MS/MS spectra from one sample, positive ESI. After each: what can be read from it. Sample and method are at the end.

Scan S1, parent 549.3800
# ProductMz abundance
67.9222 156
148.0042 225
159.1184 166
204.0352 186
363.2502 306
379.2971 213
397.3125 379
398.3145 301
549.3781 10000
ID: Best ion formula, uncertain: C32H53O7+. A better scan would help confirm this. Retention time: 3.6 min.

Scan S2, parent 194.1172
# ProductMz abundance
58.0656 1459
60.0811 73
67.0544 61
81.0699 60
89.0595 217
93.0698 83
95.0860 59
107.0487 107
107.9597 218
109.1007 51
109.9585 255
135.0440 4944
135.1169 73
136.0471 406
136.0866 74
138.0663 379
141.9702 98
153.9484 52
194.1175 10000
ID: Ion C11H16NO2+, likely [M]+ of C11H16NO2; structure open. Estimated probability 0.86. Retention time: 3.7 min.
Chance of each structure for C11H16NO2 [M]+: (4-carboxyphenyl)methyl-trimethylazanium, C[N+](C)(C)Cc1ccc(C(=O)O)cc1, p=56%; (3-carboxyphenyl)methyl-trimethylazanium, C[N+](C)(C)Cc1cccc(C(=O)O)c1, p=6%; none of these, p=38%

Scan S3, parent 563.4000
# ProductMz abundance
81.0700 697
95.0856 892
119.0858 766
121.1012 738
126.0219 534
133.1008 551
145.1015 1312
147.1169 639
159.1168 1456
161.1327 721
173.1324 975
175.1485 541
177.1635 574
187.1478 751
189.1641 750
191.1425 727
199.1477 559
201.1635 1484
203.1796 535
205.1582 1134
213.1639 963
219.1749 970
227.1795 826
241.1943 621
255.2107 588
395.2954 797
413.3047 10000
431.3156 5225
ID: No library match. Formula: undetermined. Small ions: 173.1324 C13H17+, 159.1168 C12H15+, 145.1015 C11H13+, 119.0858 C9H11+, 95.0856 C7H11+. Retention time: 3.8 min.

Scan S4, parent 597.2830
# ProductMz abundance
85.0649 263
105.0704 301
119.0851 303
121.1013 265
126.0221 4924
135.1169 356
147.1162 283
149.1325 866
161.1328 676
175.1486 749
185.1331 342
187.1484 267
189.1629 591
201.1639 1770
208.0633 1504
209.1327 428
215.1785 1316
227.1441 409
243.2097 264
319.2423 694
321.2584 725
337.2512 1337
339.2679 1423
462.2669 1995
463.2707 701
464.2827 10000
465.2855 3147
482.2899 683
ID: [M+NH4]+ of C26H45NO9S2; a weak lead is Taurochenodeoxycholic acid 3-sulfate, CC(CCC(=O)NCCS(=O)(=O)O)C1CCC2C3C(O)CC4CC(OS(=O)(=O)O)CCC4(C)C3CCC12C or something close to it. A better scan would help confirm this. Estimated probability 0.61. Retention time: 3.8 min.
Chance of each structure for C26H45NO9S2 [M+NH4]+: Taurochenodeoxycholic acid 3-sulfate, CC(CCC(=O)NCCS(=O)(=O)O)C1CCC2C3C(O)CC4CC(OS(=O)(=O)O)CCC4(C)C3CCC12C, p=24%; Taurochenodeoxycholic acid 7-sulfate, CC(CCC(=O)NCCS(=O)(=O)O)C1CCC2C3C(OS(=O)(=O)O)CC4CC(O)CCC4(C)C3CCC12C, p=8%; taurodeoxycholic acid 3-sulfate, CC(CCC(=O)NCCS(=O)(=O)O)C1CCC2C3CCC4CC(OS(=O)(=O)O)CCC4(C)C3CC(O)C12C, p=6%; none of these, p=62%

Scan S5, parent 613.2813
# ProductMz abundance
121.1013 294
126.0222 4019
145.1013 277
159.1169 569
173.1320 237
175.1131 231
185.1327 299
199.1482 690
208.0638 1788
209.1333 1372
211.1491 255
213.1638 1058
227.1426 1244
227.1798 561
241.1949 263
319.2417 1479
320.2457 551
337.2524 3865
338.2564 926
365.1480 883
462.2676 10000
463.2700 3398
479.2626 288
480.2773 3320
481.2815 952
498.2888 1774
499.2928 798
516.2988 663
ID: [M+NH4]+ of C26H45NO10S2; a weak lead is 3-Sulfocholyltaurine, CC(CCC(=O)NCCS(=O)(=O)O)C1CCC2C3C(O)CC4CC(OS(=O)(=O)O)CCC4(C)C3CC(O)C12C or something close to it. Estimated probability 0.52. Retention time: 3.9 min.
Chance of each structure for C26H45NO10S2 [M+NH4]+: 3-Sulfocholyltaurine, CC(CCC(=O)NCCS(=O)(=O)O)C1CCC2C3C(O)CC4CC(OS(=O)(=O)O)CCC4(C)C3CC(O)C12C, p=28%; CC(CCC(=O)NCCS(=O)(=O)O)C1CCC2C3C(OS(=O)(=O)O)CC4CC(O)CCC4(C)C3CC(O)C12C, p=14%; CC(CCC(=O)NCCS(=O)(=O)O)C1CCC2C3C(O)CC4CC(O)CCC4(C)C3CC(OS(=O)(=O)O)C12C (in silico), p=3%; none of these, p=55%

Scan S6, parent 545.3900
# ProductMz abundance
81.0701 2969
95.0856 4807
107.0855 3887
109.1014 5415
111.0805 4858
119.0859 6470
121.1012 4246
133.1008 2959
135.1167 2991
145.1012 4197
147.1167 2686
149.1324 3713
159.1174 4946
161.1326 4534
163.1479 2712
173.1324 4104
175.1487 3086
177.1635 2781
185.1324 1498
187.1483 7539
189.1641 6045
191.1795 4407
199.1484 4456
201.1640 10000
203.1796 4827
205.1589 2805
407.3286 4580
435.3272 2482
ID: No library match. Candidate ion formulas, none certain: C27H53N4O7+ (100% of fragment height). Small ions: 161.1326 C12H17+, 159.1174 C12H15+, 119.0859 C9H11+, 109.1014 C8H13+, 95.0856 C7H11+. Retention time: 3.9 min.

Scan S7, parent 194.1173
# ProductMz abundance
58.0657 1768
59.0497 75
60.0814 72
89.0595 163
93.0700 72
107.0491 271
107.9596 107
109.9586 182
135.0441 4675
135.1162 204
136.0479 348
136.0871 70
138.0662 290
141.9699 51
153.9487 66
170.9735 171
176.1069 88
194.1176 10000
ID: Ion C11H16NO2+, likely [M]+ of C11H16NO2; structure open. Estimated probability 0.86. Retention time: 3.9 min.
Chance of each structure for C11H16NO2 [M]+: (4-carboxyphenyl)methyl-trimethylazanium, C[N+](C)(C)Cc1ccc(C(=O)O)cc1, p=56%; (3-carboxyphenyl)methyl-trimethylazanium, C[N+](C)(C)Cc1cccc(C(=O)O)c1, p=6%; none of these, p=38%

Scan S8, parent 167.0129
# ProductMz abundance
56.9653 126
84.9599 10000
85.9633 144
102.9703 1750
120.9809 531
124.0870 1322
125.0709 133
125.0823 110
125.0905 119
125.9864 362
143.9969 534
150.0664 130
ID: Reads as inorganic or metal-containing ion. Estimated probability 0.80. Retention time: 4.0 min.

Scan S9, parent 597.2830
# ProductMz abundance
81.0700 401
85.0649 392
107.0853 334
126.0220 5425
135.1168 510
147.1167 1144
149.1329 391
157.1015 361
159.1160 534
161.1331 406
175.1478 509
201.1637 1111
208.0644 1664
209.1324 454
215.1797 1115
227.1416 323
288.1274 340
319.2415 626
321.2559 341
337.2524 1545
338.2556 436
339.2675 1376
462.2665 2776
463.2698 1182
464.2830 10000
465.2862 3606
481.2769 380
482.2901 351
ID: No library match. Formula: undetermined. Small ions: 147.1167 C11H15+, 135.1168 C10H15+. Retention time: 4.0 min.

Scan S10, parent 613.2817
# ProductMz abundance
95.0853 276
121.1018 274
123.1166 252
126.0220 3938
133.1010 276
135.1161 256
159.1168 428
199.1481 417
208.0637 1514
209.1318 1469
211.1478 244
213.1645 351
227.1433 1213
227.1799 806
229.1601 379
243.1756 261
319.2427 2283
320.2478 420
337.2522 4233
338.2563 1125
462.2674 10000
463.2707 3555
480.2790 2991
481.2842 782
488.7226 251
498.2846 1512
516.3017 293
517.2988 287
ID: [M+NH4]+ of C26H45NO10S2; a weak lead is 3-Sulfocholyltaurine, CC(CCC(=O)NCCS(=O)(=O)O)C1CCC2C3C(O)CC4CC(OS(=O)(=O)O)CCC4(C)C3CC(O)C12C or something close to it. Estimated probability 0.52. Retention time: 4.0 min.
Chance of each structure for C26H45NO10S2 [M+NH4]+: 3-Sulfocholyltaurine, CC(CCC(=O)NCCS(=O)(=O)O)C1CCC2C3C(O)CC4CC(OS(=O)(=O)O)CCC4(C)C3CC(O)C12C, p=28%; CC(CCC(=O)NCCS(=O)(=O)O)C1CCC2C3C(OS(=O)(=O)O)CC4CC(O)CCC4(C)C3CC(O)C12C, p=14%; CC(CCC(=O)NCCS(=O)(=O)O)C1CCC2C3C(O)CC4CC(O)CCC4(C)C3CC(OS(=O)(=O)O)C12C (in silico), p=3%; none of these, p=55%

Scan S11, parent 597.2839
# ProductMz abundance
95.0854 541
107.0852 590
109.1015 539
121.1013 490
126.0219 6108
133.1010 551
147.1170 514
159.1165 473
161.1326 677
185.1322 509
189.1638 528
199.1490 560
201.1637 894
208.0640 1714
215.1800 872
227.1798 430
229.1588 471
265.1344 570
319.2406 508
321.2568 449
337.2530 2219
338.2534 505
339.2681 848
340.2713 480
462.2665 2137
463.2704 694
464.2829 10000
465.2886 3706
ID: Likely Taurochenodeoxycholic acid 3-sulfate, CC(CCC(=O)NCCS(=O)(=O)O)C1CCC2C3C(O)CC4CC(OS(=O)(=O)O)CCC4(C)C3CCC12C or a close isomer (C26H45NO9S2, [M+NH4]+). Likely class: Steroids and steroid derivatives. A better scan would help confirm this. Estimated probability 0.74. Retention time: 4.2 min.
Chance of each structure for C26H45NO9S2 [M+NH4]+: Taurochenodeoxycholic acid 3-sulfate, CC(CCC(=O)NCCS(=O)(=O)O)C1CCC2C3C(O)CC4CC(OS(=O)(=O)O)CCC4(C)C3CCC12C, p=28%; Taurochenodeoxycholic acid 7-sulfate, CC(CCC(=O)NCCS(=O)(=O)O)C1CCC2C3C(OS(=O)(=O)O)CC4CC(O)CCC4(C)C3CCC12C, p=9%; taurodeoxycholic acid 3-sulfate, CC(CCC(=O)NCCS(=O)(=O)O)C1CCC2C3CCC4CC(OS(=O)(=O)O)CCC4(C)C3CC(O)C12C, p=6%; none of these, p=57%

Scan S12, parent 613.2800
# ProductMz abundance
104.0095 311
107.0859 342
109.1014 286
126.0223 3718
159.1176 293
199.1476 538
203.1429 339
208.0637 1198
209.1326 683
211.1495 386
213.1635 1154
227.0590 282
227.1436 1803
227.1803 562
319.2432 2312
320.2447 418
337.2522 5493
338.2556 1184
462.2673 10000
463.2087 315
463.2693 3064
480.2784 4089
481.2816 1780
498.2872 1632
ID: [M+NH4]+ of C26H45NO10S2; a weak lead is 3-Sulfocholyltaurine, CC(CCC(=O)NCCS(=O)(=O)O)C1CCC2C3C(O)CC4CC(OS(=O)(=O)O)CCC4(C)C3CC(O)C12C or something close to it. Likely class: Steroids and steroid derivatives. Estimated probability 0.52. Retention time: 4.2 min.
Chance of each structure for C26H45NO10S2 [M+NH4]+: 3-Sulfocholyltaurine, CC(CCC(=O)NCCS(=O)(=O)O)C1CCC2C3C(O)CC4CC(OS(=O)(=O)O)CCC4(C)C3CC(O)C12C, p=28%; CC(CCC(=O)NCCS(=O)(=O)O)C1CCC2C3C(OS(=O)(=O)O)CC4CC(O)CCC4(C)C3CC(O)C12C, p=14%; CC(CCC(=O)NCCS(=O)(=O)O)C1CCC2C3C(O)CC4CC(O)CCC4(C)C3CC(OS(=O)(=O)O)C12C (in silico), p=3%; none of these, p=55%

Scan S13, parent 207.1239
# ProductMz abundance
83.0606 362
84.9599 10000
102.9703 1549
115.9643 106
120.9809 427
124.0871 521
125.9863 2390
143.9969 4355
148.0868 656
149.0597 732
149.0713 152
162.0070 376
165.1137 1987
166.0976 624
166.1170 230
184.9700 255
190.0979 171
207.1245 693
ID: Best ion formula, uncertain: C10H15N4O+. This spectrum alone may not be enough to confirm it. Much of the strong signal is not assigned to this ion. Retention time: 4.3 min.

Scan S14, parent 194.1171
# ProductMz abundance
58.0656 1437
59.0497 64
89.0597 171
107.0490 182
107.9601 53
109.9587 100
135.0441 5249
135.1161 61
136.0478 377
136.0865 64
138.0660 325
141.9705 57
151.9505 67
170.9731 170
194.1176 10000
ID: Ion C11H16NO2+, likely [M]+ of C11H16NO2; structure open. Estimated probability 0.87. Retention time: 4.3 min.
Chance of each structure for C11H16NO2 [M]+: (4-carboxyphenyl)methyl-trimethylazanium, C[N+](C)(C)Cc1ccc(C(=O)O)cc1, p=57%; (3-carboxyphenyl)methyl-trimethylazanium, C[N+](C)(C)Cc1cccc(C(=O)O)c1, p=6%; none of these, p=37%

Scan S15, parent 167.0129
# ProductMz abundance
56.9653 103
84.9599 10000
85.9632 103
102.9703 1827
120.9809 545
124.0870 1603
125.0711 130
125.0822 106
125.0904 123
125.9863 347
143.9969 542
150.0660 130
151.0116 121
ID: Reads as inorganic or metal-containing ion. Estimated probability 0.80. Retention time: 4.3 min.

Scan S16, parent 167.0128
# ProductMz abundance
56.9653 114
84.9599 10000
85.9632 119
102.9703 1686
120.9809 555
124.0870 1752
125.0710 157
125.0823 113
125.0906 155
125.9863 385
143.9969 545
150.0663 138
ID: Probably not a sample metabolite as such: calcium adduct ion, CaC5H7N2O2+. Estimated probability 0.89. Retention time: 4.5 min.

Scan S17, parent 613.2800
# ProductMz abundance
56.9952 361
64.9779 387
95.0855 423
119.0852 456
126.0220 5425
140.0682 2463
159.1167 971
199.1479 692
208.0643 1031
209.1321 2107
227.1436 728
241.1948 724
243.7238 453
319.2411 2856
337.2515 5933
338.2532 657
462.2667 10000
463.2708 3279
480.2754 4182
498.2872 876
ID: [M+NH4]+ of C26H45NO10S2; a weak lead is 3-Sulfocholyltaurine, CC(CCC(=O)NCCS(=O)(=O)O)C1CCC2C3C(O)CC4CC(OS(=O)(=O)O)CCC4(C)C3CC(O)C12C or something close to it. Estimated probability 0.52. Retention time: 4.6 min.
Chance of each structure for C26H45NO10S2 [M+NH4]+: 3-Sulfocholyltaurine, CC(CCC(=O)NCCS(=O)(=O)O)C1CCC2C3C(O)CC4CC(OS(=O)(=O)O)CCC4(C)C3CC(O)C12C, p=28%; CC(CCC(=O)NCCS(=O)(=O)O)C1CCC2C3C(OS(=O)(=O)O)CC4CC(O)CCC4(C)C3CC(O)C12C, p=14%; CC(CCC(=O)NCCS(=O)(=O)O)C1CCC2C3C(O)CC4CC(O)CCC4(C)C3CC(OS(=O)(=O)O)C12C (in silico), p=3%; none of these, p=55%

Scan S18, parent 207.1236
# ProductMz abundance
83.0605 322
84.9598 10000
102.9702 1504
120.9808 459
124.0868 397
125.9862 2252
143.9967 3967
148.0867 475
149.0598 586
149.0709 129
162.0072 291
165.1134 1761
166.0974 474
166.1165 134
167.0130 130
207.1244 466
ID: Best ion formula, uncertain: C10H15N4O+. This spectrum alone may not be enough to confirm it. Much of the strong signal is not assigned to this ion. Retention time: 4.7 min.

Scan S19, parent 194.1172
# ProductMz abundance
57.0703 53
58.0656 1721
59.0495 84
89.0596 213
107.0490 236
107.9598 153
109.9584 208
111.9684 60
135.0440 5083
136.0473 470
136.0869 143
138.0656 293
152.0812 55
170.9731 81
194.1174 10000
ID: Ion C11H16NO2+, likely [M]+ of C11H16NO2; structure open. Estimated probability 0.87. Retention time: 4.7 min.
Chance of each structure for C11H16NO2 [M]+: (4-carboxyphenyl)methyl-trimethylazanium, C[N+](C)(C)Cc1ccc(C(=O)O)cc1, p=57%; (3-carboxyphenyl)methyl-trimethylazanium, C[N+](C)(C)Cc1cccc(C(=O)O)c1, p=6%; none of these, p=37%

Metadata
Source: Mus musculus
Instrument: Q Exactive
Preparation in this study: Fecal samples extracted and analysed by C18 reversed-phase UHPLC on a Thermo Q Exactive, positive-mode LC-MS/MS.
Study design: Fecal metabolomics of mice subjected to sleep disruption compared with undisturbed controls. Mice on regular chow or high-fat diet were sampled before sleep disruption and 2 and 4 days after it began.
Material: feces
Latitude and longitude as deposited: 42.06 N, 87.67 W
Method: C18 RP UHPLC, Q Exactive, positive mode
Treatment: sleep disruption
Strain: C57BL/6N
Time: day 4 of sleep disruption
Medium: high-fat diet
Project: ONR MouseStudy
